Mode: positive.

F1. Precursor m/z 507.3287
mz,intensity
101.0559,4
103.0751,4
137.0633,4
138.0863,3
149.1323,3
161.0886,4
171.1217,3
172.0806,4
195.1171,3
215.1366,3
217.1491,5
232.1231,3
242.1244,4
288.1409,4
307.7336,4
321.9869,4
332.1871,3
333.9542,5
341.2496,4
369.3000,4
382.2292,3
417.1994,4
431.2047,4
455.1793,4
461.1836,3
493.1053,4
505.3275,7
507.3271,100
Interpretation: Ion formula C27H48NaO7+; adduct and structure open. This scan alone may not settle the call. Retention 6.5 min.

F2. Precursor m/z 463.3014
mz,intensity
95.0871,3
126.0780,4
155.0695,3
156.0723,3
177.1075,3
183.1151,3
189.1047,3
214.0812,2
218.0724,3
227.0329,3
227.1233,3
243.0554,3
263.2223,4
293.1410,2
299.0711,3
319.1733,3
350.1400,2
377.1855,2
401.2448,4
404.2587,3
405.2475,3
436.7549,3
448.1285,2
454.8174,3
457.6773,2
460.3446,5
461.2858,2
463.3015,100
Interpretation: Tentative composition C25H44NaO6+. Another ion of the same compound would help confirm this. Retention 6.5 min.

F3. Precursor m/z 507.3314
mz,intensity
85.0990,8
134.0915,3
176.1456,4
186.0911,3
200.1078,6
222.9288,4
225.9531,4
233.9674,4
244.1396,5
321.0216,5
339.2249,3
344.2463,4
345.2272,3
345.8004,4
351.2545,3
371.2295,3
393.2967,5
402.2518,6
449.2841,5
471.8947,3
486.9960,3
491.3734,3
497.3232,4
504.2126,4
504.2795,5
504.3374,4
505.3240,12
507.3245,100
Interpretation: Tentative composition C27H48NaO7+. This scan alone may not settle the call. Retention 6.5 min.

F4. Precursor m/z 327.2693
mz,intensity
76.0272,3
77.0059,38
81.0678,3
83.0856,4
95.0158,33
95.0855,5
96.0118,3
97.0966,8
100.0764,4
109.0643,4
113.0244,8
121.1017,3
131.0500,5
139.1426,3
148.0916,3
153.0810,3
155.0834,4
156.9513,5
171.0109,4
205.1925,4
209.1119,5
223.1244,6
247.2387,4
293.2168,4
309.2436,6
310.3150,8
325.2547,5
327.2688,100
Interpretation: Small ions: 121.1017 C9H13+, 100.0764 C5H10NO+, 95.0855 C7H11+, 83.0856 C6H11+. Retention 6.5 min.

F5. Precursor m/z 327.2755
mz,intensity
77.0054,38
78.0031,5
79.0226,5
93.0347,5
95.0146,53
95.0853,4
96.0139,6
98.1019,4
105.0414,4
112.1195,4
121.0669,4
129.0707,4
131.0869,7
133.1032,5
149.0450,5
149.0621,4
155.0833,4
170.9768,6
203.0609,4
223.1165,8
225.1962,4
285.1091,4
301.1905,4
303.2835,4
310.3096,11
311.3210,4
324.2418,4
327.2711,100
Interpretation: Small ions: 95.0853 C7H11+. Retention 6.5 min.

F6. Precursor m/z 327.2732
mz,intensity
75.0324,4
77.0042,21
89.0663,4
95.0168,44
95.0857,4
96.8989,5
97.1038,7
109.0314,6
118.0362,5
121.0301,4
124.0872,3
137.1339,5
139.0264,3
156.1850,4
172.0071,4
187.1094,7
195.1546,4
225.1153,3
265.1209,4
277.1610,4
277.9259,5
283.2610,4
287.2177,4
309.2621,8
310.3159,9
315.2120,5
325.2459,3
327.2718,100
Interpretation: Mass differences fit H2O to 309.2621. Small ions: 95.0857 C7H11+. Retention 6.5 min.

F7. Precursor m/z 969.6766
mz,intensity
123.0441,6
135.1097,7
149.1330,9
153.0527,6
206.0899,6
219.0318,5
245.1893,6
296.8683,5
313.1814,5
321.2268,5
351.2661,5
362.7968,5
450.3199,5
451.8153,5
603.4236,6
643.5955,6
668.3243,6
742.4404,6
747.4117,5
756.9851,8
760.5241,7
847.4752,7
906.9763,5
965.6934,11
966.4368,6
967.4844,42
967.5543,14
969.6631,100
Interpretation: Small ions: 149.1330 C11H17+, 123.0441 C7H7O2+. Retention 6.6 min.

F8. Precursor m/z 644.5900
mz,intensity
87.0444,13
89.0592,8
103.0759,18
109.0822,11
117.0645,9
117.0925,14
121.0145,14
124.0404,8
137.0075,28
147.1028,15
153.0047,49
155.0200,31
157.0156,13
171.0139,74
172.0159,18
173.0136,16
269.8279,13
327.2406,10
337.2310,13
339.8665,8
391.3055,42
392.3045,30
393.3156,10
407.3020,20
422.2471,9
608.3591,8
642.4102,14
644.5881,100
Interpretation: Small ions: 103.0759 C5H11O2+, 89.0592 C4H9O2+, 87.0444 C4H7O2+. Retention 6.6 min.

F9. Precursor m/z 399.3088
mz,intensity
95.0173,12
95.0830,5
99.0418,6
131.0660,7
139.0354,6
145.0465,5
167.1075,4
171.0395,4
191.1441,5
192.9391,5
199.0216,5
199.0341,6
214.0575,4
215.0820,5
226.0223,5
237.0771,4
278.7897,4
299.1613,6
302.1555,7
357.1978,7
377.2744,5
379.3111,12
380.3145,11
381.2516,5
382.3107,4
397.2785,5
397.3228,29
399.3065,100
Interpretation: Tentative composition C21H44NaO5+. Another ion of the same compound would help confirm this. Retention 6.7 min.

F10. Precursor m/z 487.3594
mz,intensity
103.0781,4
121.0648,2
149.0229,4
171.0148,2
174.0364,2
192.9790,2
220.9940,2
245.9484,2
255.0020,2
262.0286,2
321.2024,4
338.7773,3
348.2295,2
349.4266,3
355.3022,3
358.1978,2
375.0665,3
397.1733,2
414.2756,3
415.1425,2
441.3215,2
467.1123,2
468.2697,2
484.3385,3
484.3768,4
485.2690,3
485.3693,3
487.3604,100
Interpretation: Tentative composition C25H52NaO7+. Another ion of the same compound would help confirm this. Retention 6.8 min.

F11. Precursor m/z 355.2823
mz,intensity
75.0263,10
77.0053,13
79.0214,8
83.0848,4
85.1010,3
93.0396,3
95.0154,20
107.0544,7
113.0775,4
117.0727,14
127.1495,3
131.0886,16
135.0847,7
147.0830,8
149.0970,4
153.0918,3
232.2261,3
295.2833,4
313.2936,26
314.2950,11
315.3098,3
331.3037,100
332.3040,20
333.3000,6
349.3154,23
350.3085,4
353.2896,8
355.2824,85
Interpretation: Tentative composition C21H39O4+. This scan alone may not settle the call. Some main peaks are unassigned, so the spectrum may be mixed. Retention 6.8 min.

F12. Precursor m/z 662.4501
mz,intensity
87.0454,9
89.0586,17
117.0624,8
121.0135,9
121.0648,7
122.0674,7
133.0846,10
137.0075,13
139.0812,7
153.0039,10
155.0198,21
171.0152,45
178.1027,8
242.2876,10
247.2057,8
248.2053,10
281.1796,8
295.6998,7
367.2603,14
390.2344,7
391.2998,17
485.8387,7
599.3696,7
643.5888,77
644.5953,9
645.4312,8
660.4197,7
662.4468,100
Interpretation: Tentative composition C34H64NO11+. The call may need more than this one scan. Retention 6.8 min.

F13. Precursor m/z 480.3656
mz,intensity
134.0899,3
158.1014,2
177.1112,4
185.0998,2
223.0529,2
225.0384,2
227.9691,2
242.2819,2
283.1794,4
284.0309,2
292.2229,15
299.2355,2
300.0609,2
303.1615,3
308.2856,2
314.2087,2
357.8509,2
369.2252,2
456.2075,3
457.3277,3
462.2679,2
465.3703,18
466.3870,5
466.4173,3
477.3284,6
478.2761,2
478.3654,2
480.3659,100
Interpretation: Tentative composition C26H51NNaO5+. Another ion of the same compound would help confirm this. Retention 6.9 min.

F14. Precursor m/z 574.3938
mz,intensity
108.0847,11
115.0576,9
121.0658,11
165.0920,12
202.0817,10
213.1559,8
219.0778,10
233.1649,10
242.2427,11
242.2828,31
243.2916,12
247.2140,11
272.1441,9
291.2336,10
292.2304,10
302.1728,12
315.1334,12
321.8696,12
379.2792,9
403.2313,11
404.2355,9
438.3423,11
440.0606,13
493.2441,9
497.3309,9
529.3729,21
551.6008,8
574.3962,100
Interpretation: Mass differences fit CH3NO to 529.3729. Retention 6.9 min.

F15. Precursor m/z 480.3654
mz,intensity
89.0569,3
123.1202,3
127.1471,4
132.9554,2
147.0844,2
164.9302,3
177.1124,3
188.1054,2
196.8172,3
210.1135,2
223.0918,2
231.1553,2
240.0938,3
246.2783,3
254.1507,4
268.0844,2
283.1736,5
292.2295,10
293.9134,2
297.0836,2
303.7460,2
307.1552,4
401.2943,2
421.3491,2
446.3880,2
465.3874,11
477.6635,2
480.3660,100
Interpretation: Tentative composition C26H51NNaO5+. Another ion of the same compound would help confirm this. Retention 6.9 min.

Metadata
Acquired on: maXis
Study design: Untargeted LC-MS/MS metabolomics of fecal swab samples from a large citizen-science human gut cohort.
Sample: run type: blank
Dataset: AmericanGut3K dataset
